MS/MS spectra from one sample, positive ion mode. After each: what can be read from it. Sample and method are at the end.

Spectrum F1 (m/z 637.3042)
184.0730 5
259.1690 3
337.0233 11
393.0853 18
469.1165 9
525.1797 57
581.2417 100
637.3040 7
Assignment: [M+H]+ of C33H50O8P2; best candidate, uncertain: CC(C)(C)c1ccc(OP2(=O)OCC3(CO2)COP(=O)(Oc2ccc(C(C)(C)C)cc2C(C)(C)C)OC3)c(C(C)(C)C)c1. This scan alone may not settle the call. Confidence 0.60. It comes off at 20.1 min.
Possible structures for C33H50O8P2 [M+H]+ (probability): CC(C)(C)c1ccc(OP2(=O)OCC3(CO2)COP(=O)(Oc2ccc(C(C)(C)C)cc2C(C)(C)C)OC3)c(C(C)(C)C)c1 60% | other 40%
Peak assignments: 337.0233 = C11H15O8P2+ | 393.0853 = C15H23O8P2+ | 469.1165 = C21H27O8P2+ | 525.1797 = C25H35O8P2+ | 581.2417 = C29H43O8P2+ loss of C4H8 | 637.3040 = C33H51O8P2+ precursor

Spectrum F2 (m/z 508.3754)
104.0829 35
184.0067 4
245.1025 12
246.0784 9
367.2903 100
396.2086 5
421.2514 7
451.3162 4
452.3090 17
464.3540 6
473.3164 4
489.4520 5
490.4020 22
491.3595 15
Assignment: Tentative composition C26H55NO6P+. This scan alone may not settle the call. It comes off at 19.9 min.

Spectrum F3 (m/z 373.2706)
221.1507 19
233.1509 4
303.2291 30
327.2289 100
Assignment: Tentative formulas, best first: C22H38NaO3+ 0.13. Precursor loses C2H6O to 327.2289. It comes off at 20.0 min.

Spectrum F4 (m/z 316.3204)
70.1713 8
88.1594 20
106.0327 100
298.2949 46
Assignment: Tentative composition C19H42NO2+. This scan alone may not settle the call. It comes off at 19.7 min.

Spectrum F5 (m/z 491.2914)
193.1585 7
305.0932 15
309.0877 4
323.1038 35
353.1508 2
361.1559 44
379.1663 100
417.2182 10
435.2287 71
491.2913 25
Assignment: Ion C28H44O5P+, likely [M+H]+ of C28H43O5P; structure open. Confidence 0.85. It comes off at 20.2 min.
Peak assignments: 193.1585 = C13H21O+ | 305.0932 = C16H18O4P+ | 323.1038 = C16H20O5P+ | 361.1559 = C20H26O4P+ | 379.1663 = C20H28O5P+ | 417.2182 = C24H34O4P+ loss of C4H10O | 435.2287 = C24H36O5P+ loss of C4H8 | 491.2913 = C28H44O5P+ precursor

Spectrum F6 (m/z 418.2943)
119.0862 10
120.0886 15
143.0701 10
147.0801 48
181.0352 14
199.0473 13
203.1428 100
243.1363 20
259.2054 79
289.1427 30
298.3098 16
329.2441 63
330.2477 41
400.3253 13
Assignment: Tentative composition C25H40NO4+. This scan alone may not settle the call. Confidence 0.82. It comes off at 19.7 min.
Peak assignments: 119.0862 = C9H11+ | 143.0701 = C7H11O3+ | 147.0801 = C10H11O+ | 203.1428 = C14H19O+ | 259.2054 = C18H27O+ | 289.1427 = C17H21O4+

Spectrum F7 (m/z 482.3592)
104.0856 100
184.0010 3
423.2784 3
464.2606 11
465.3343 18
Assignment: Composition C24H53NO6P+; not identified further. This scan alone may not settle the call. Some main peaks are unassigned, so the spectrum may be mixed. It comes off at 19.6 min.

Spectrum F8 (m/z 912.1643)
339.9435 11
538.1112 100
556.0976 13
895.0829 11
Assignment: Likely 3-Hydroxy-3-methylglutaryl-CoA, CC(O)(CC(=O)O)CC(=O)SCCNC(=O)CCNC(=O)C(O)C(C)(C)COP(=O)(O)OP(=O)(O)OCC1OC(n2cnc3c(N)ncnc32)C(O)C1OP(=O)(O)O or a close isomer (C27H44N7O20P3S, [M+H]+). This scan alone may not settle the call. Confidence 0.76. It comes off at 20.0 min.
Possible structures for C27H44N7O20P3S [M+H]+ (probability): 3-Hydroxy-3-methylglutaryl-CoA, CC(O)(CC(=O)O)CC(=O)SCCNC(=O)CCNC(=O)C(O)C(C)(C)COP(=O)(O)OP(=O)(O)OCC1OC(n2cnc3c(N)ncnc32)C(O)C1OP(=O)(O)O 35% | 3-Hydroxyadipyl-CoA, CC(C)(COP(=O)(O)OP(=O)(O)OCC1OC(n2cnc3c(N)ncnc32)C(O)C1OP(=O)(O)O)C(O)C(=O)NCCC(=O)NCCSC(=O)CC(O)CCC(=O)O 7% | 2-hydroxyadipoyl-CoA, CC(C)(COP(=O)(O)OP(=O)(O)OCC1OC(n2cnc3c(N)ncnc32)C(O)C1OP(=O)(O)O)C(O)C(=O)NCCC(=O)NCCSC(=O)C(O)CCCC(=O)O 3% | other 55%

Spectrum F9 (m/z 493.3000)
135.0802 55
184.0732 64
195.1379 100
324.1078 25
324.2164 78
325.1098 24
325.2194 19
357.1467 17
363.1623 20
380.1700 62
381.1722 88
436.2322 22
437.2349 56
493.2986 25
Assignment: Small ions: 135.0802 C9H11O+. It comes off at 20.2 min.

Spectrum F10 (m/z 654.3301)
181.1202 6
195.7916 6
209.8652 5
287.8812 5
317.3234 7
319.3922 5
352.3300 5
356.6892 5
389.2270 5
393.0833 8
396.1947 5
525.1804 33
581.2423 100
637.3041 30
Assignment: Tentative composition C33H54NO8P2+. The call may need more than this one scan. Confidence 0.62. It comes off at 19.6 min.
Possible structures for C33H50O8P2 [M+NH4]+ (probability): CC(C)(C)c1ccc(OP2(=O)OCC3(CO2)COP(=O)(Oc2ccc(C(C)(C)C)cc2C(C)(C)C)OC3)c(C(C)(C)C)c1 30% | other 70%
Peak assignments: 396.1947 = C20H31NO5P+ | 525.1804 = C25H35O8P2+ | 581.2423 = C29H43O8P2+ loss of C4H11N | 637.3041 = C33H51O8P2+ loss of NH3

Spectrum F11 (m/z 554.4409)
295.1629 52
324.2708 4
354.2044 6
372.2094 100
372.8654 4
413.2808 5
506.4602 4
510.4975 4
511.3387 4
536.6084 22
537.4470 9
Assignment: Composition C32H60NO6+; not identified further. This scan alone may not settle the call. Some main peaks are unassigned, so the spectrum may be mixed. It comes off at 20.0 min.

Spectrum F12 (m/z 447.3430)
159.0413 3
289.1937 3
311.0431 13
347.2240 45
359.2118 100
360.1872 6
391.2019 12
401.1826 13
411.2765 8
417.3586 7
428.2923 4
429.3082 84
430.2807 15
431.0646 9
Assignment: Tentative composition C26H48NaO4+. This scan alone may not settle the call. Some main peaks are unassigned, so the spectrum may be mixed. It comes off at 19.8 min.

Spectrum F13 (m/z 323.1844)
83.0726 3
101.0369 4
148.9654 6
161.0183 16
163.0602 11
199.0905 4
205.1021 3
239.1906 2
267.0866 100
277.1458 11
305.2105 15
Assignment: Tentative composition C18H27O5+. This scan alone may not settle the call. Some main peaks are unassigned, so the spectrum may be mixed. It comes off at 19.5 min.

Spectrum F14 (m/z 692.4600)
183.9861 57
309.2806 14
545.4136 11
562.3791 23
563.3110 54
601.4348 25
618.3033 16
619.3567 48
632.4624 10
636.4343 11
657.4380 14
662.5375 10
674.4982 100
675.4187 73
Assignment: Tentative composition C41H62N3O6+. This scan alone may not settle the call. It comes off at 19.8 min.

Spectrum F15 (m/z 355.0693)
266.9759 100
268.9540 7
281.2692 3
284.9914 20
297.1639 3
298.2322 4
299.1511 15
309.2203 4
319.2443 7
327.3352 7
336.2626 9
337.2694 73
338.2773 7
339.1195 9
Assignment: Reads as inorganic or metal-containing ion. This scan alone may not settle the call. Confidence 0.78. It comes off at 19.9 min.

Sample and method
Source: Homo sapiens
Acquired on: LTQ Orbitrap Velos
Preparation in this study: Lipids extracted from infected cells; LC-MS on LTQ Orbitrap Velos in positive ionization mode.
Sample: material: cells; treatment: mock infection; method: lipidomics, positive ionization, LTQ Orbitrap Velos; strain: 2B4; time: 12 h post-infection; dose: MOI 5
Dataset: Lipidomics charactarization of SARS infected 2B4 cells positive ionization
